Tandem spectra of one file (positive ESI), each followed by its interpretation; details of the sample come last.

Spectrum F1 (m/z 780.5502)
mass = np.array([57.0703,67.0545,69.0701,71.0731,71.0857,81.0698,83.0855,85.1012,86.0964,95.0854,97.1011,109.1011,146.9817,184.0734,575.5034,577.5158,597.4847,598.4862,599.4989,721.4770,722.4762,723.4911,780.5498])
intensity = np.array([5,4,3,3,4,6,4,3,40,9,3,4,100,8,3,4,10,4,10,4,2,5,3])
ion = ["C4H9+","C5H7+","","","","C6H9+","C6H11+","","C5H12N+","C7H11+","","C8H13+","C2H5NaO4P+","","","C35H70NaO4+","","","C37H68NaO4+","","","C39H73NaO8P+ loss of C3H7N","C42H80NNaO8P+ precursor"]
Call: C42H80NNaO8P+; most likely C42H80NO8P as [M+Na]+. No structure assigned. Likely class: Glycerophospholipids. tR 454 s.

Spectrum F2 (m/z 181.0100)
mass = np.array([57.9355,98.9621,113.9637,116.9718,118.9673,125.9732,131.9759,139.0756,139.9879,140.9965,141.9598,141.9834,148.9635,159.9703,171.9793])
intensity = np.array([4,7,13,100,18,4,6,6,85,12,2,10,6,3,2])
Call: Likely inorganic or metal-containing ion. This scan alone may not settle the call. tR 455 s.

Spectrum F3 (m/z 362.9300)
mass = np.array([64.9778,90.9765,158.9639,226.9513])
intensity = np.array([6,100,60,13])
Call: Likely salt cluster ion: C2H9O10SNa6+. tR 455 s.

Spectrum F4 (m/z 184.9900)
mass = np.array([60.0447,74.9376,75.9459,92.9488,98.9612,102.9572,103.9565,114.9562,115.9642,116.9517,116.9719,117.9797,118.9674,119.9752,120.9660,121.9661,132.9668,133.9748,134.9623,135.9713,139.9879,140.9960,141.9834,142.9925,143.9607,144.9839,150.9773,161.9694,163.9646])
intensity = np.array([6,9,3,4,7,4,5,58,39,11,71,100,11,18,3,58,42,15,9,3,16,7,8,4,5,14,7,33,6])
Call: Likely inorganic or metal-containing ion. tR 455 s.

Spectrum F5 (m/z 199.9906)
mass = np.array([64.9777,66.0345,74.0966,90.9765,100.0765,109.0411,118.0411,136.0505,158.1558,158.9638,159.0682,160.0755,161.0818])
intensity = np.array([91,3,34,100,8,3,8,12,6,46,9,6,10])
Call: Likely inorganic or metal-containing ion. tR 456 s.

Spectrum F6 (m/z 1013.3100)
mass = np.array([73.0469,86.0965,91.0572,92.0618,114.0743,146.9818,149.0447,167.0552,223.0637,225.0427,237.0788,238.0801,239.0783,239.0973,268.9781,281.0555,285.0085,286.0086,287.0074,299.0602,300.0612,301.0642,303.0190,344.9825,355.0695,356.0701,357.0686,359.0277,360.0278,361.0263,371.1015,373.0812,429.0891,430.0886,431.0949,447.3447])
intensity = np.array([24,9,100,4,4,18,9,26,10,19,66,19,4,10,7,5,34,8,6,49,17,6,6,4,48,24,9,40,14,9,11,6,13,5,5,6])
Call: Likely siloxane background ion. tR 456 s.

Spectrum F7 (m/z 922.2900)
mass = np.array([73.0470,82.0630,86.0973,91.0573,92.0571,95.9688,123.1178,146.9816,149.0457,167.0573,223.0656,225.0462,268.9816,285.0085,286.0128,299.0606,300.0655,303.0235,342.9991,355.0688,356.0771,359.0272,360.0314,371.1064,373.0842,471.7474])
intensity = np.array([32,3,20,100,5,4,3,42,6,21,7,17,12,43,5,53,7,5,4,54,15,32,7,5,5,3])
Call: Likely siloxane background ion. tR 457 s.

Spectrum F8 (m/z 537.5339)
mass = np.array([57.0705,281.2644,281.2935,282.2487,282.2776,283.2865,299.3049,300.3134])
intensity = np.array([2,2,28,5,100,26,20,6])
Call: The ion is C34H69N2O2+. tR 458 s.

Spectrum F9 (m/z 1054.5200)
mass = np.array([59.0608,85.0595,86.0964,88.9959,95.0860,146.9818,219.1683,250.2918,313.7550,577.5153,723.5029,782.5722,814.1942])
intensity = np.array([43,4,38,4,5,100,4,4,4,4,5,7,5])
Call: Unassigned. tR 459 s.

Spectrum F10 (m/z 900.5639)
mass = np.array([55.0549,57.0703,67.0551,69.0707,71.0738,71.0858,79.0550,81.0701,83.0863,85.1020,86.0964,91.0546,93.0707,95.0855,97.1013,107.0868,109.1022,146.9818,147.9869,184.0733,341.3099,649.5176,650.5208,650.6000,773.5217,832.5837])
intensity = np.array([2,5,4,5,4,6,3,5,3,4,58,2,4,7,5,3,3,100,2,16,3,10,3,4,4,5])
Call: Unknown. tR 459 s.

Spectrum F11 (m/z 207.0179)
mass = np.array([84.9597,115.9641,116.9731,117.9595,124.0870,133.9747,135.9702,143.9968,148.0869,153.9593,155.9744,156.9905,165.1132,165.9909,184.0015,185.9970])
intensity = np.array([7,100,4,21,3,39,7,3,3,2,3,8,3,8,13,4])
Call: Likely inorganic or metal-containing ion. tR 461 s.

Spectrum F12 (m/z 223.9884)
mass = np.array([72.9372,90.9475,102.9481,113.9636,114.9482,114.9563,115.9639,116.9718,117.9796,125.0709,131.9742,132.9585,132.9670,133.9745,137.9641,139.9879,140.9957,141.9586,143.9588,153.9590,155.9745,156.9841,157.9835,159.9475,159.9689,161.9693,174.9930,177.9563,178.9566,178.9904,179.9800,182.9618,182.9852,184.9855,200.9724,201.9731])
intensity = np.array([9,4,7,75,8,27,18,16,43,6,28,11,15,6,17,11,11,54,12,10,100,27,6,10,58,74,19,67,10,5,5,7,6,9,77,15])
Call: Likely inorganic or metal-containing ion. tR 463 s.

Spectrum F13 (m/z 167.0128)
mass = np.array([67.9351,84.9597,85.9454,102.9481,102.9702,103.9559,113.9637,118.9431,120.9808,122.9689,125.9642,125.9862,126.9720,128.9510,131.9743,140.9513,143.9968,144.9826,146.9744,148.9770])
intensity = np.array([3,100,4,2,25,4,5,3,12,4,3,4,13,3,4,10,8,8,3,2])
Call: Likely inorganic or metal-containing ion. tR 464 s.

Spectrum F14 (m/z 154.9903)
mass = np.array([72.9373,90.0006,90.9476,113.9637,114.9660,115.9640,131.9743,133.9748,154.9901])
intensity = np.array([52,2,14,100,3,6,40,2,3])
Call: Likely inorganic or metal-containing ion. tR 465 s.

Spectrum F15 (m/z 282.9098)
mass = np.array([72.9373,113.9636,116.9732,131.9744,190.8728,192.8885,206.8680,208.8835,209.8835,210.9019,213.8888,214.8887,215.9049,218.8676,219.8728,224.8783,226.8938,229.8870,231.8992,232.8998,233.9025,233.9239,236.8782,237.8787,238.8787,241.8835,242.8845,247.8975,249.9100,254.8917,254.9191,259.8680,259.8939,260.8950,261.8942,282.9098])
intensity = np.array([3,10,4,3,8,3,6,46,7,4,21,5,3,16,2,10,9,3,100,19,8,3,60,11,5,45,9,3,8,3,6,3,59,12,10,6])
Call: Likely inorganic or metal-containing ion. tR 465 s.

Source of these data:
Mass spectrometer: Q Exactive
Study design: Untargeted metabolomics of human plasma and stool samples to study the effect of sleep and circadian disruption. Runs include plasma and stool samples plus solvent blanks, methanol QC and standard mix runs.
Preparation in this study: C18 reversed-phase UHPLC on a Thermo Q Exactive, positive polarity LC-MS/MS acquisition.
Run details: method: C18 RP-UHPLC, positive mode, Q Exactive; run type: standard
Study: ONR HumanStudy
